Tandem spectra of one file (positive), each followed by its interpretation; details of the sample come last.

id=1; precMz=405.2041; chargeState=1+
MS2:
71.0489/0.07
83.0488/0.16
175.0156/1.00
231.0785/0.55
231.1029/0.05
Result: Small ions: 83.0488 C5H7O+, 71.0489 C4H7O+. Candidate ion formulas, none certain: C24H30NaO4+ (92% of fragment height). tR 419 s.

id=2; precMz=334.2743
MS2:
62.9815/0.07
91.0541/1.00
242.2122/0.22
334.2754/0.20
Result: Composition C21H36NO2+; not identified further. (p = 1.00). tR 416 s.
Assigned peaks: 334.2754 precursor; 242.2122 C14H28NO2+ (C7H8 lost); 91.0541 C7H7+
Ranked candidates: 0.30 benzyl-(2-decoxy-2-oxoethyl)-dimethylazanium, CCCCCCCCCCOC(=O)C[N+](C)(C)Cc1ccccc1 as [M]+; 0.14 benzyl N-tridecylcarbamate, CCCCCCCCCCCCCNC(=O)OCc1ccccc1 as [M+H]+; 0.05 benzyl-dimethyl-(3-nonoxy-3-oxopropyl)azanium, CCCCCCCCCOC(=O)CC[N+](C)(C)Cc1ccccc1 as [M]+; 0.04 N-dodecyl-2-phenylmethoxyacetamide, CCCCCCCCCCCCNC(=O)COCc1ccccc1 as [M+H]+; 0.47 other

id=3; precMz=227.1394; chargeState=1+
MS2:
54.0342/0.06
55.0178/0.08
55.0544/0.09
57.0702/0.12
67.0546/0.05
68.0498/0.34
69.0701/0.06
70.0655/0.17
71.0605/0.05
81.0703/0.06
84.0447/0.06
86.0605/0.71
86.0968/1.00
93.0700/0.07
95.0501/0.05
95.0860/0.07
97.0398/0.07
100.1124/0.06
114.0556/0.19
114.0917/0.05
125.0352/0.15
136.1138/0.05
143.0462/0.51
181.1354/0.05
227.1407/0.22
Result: [M+H]+ of C11H18N2O3; a weak lead is cyclo(L-Leu-L-4-Hyp), CC(C)CC1NC(=O)C2CC(O)CN2C1=O or something close to it. Likely class: Carboxylic acids and derivatives. (p = 0.68). tR 412 s.
Assigned peaks: 227.1407 precursor; 125.0352 C5H5N2O2+; 114.0917 C6H12NO+; 114.0556 C5H8NO2+; 100.1124 C6H14N+; 97.0398 C4H5N2O+; 95.0860 C7H11+; 93.0700 C7H9+; 86.0968 C5H12N+; 86.0605 C4H8NO+; 84.0447 C4H6NO+; 81.0703 C6H9+; 71.0605 C3H7N2+; 70.0655 C4H8N+; 69.0701 C5H9+; 68.0498 C4H6N+; 67.0546 C5H7+; 57.0702 C4H9+; 55.0544 C4H7+; 55.0178 C3H3O+; 54.0342 C3H4N+
Ranked candidates for C11H18N2O3 [M+H]+: 0.41 cyclo(L-Leu-L-4-Hyp), CC(C)CC1NC(=O)C2CC(O)CN2C1=O; 0.26 CC(C)CC1NC(=O)C2C(O)CCN2C1=O; 0.05 CCC(C)C1NC(=O)C2C(O)CCN2C1=O; 0.04 CCC(C)C1NC(=O)C2CCC(O)N2C1=O; 0.03 CC(C)CC1N=C(O)C2CCC(O)N2C1=O; 0.21 other

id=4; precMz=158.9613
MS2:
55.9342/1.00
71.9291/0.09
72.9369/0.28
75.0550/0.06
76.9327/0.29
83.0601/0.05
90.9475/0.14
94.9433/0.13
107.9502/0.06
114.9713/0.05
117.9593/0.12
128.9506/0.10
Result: Reads as inorganic or metal-containing ion. (p = 0.80). tR 373 s.

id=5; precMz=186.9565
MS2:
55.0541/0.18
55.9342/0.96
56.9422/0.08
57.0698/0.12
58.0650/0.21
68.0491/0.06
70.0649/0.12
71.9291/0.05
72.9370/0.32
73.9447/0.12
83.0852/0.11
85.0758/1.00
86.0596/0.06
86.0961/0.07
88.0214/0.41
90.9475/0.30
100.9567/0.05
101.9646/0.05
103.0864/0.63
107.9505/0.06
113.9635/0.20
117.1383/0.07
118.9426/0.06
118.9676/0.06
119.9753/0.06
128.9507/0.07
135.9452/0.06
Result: Reads as inorganic or metal-containing ion. (p = 0.80). tR 412 s.

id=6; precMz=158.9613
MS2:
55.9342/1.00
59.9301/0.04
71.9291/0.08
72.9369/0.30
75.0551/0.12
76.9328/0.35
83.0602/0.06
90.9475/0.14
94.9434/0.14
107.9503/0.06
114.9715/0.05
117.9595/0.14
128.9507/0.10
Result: Reads as inorganic or metal-containing ion. (p = 0.80). tR 397 s.

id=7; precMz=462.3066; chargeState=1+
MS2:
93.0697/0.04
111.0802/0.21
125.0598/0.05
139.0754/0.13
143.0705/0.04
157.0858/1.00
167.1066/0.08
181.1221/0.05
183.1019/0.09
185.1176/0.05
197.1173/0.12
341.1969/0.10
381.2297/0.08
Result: Best ion formula, uncertain: C23H44NO8+. (p = 0.51). tR 409 s.
Assigned peaks: 197.1173 C11H17O3+; 185.1176 C10H17O3+; 183.1019 C10H15O3+; 181.1221 C11H17O2+; 167.1066 C10H15O2+; 157.0858 C8H13O3+; 143.0705 C7H11O3+; 139.0754 C8H11O2+; 125.0598 C7H9O2+; 111.0802 C7H11O+; 93.0697 C7H9+

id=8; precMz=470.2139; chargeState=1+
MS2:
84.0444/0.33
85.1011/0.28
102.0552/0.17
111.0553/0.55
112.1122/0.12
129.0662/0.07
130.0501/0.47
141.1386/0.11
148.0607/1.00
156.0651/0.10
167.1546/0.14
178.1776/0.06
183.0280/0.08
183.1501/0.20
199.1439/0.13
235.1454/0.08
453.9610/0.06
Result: Candidate ion formulas, none certain: C21H32N3O9+ (84% of fragment height). Assuming C21H32N3O9+: assigned ions: 199.1439 C10H19N2O2+, 183.0280 C8H7O5+, 167.1546 C10H19N2+, 156.0651 C7H10NO3+, 148.0607 C5H10NO4+, 141.1386 C8H17N2+, 130.0501 C5H8NO3+, 129.0662 C5H9N2O2+, 112.1122 C7H14N+, 111.0553 C5H7N2O+, 102.0552 C4H8NO2+, 85.1011 C6H13+, 84.0444 C4H6NO+. tR 368 s.

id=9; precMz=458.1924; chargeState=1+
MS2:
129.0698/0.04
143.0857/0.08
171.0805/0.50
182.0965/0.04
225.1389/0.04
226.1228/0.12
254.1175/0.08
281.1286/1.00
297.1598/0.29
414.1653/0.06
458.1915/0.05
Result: Candidate ion formulas, none certain: C23H28N3O7+ (95% of fragment height). The first would be C23H27N3O7 as [M+H]+. Assuming C23H28N3O7+: peaks explained: 414.1653 C21H24N3O6+, 297.1598 C18H21N2O2+, 281.1286 C17H17N2O2+, 254.1175 C16H16NO2+, 226.1228 C15H16NO+, 225.1389 C15H17N2+, 182.0965 C13H12N+, 171.0805 C12H11O+, 143.0857 C11H11+, 129.0698 C10H9+. tR 386 s.

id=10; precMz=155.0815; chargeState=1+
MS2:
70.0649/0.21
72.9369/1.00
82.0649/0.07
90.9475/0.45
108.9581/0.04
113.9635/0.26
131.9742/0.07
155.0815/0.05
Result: Best ion formula, uncertain: C7H11N2O2+. Some main peaks are unassigned, so the spectrum may be mixed. tR 370 s.

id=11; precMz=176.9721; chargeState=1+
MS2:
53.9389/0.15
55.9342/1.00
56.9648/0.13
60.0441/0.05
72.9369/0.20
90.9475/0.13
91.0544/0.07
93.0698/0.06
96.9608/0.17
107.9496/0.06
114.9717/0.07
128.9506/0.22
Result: Reads as inorganic or metal-containing ion. (p = 0.80). tR 381 s.

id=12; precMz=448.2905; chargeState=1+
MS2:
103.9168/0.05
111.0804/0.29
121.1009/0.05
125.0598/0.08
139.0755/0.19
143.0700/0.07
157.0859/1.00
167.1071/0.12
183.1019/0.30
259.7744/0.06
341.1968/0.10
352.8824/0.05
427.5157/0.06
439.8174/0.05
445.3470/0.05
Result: C22H42NO8+; most likely C22H38O8 as [M+NH4]+. No structure assigned. (p = 0.82). tR 371 s.
Assigned peaks: 183.1019 C10H15O3+; 167.1071 C10H15O2+; 157.0859 C8H13O3+; 143.0700 C7H11O3+; 139.0755 C8H11O2+; 125.0598 C7H9O2+; 121.1009 C9H13+; 111.0804 C7H11O+

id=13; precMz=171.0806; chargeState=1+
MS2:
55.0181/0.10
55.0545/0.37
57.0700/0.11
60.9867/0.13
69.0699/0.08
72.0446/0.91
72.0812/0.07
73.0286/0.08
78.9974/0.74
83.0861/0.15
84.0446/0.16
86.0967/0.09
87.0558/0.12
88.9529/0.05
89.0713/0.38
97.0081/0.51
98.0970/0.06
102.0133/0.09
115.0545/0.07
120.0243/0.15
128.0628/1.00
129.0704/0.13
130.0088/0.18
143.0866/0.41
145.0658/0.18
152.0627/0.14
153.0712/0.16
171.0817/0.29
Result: Best ion formula, uncertain: C12H11O+. tR 387 s.

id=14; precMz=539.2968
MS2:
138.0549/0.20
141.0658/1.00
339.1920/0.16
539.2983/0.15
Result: Candidate ion formulas, none certain: C27H43N2O9+ (97% of fragment height). Assuming C27H43N2O9+: main product ions: 339.1920 C17H27N2O5+, 141.0658 C6H9N2O2+, 138.0549 C7H8NO2+. tR 406 s.

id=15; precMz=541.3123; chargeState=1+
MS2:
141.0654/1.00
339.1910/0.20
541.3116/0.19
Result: Candidate ion formulas, none certain: C27H45N2O9+ (95% of fragment height). Assuming C27H45N2O9+: main product ions: 339.1910 C17H27N2O5+, 141.0654 C6H9N2O2+. tR 410 s.

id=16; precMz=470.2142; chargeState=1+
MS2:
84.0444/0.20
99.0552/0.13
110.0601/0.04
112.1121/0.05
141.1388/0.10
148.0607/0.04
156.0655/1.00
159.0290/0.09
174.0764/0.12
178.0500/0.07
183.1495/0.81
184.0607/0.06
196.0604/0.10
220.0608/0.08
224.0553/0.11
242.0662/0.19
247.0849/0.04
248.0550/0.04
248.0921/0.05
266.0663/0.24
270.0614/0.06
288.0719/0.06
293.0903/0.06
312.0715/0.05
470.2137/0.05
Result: Small ions: 159.0290 C6H7O5+, 156.0655 C7H10NO3+, 141.1388 C8H17N2+, 112.1121 C7H14N+, 99.0552 C4H7N2O+, 84.0444 C4H6NO+. Possible markers: 84.0444 (glutamate or glutamine fragment). Candidate ion formulas, none certain: C21H32N3O9+ (100% of fragment height). tR 399 s.

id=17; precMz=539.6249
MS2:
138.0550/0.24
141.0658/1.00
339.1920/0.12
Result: Small ions: 141.0658 C6H9N2O2+, 138.0550 C7H8NO2+. tR 407 s.

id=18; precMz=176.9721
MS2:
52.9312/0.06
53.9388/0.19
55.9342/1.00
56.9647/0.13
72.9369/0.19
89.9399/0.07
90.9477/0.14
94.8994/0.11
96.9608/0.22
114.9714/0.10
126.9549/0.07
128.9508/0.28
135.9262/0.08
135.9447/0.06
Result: Reads as inorganic or metal-containing ion. (p = 0.80). tR 401 s.

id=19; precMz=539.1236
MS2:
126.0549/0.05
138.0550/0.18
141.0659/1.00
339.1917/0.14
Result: Small ions: 141.0659 C6H9N2O2+, 138.0550 C7H8NO2+. tR 406 s.

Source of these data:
Source: Amycolatopsis japonicum
Acquired on: Orbitrap ID-X
Preparation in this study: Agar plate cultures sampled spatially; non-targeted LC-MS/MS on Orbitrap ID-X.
Setting: agar plate
Dataset: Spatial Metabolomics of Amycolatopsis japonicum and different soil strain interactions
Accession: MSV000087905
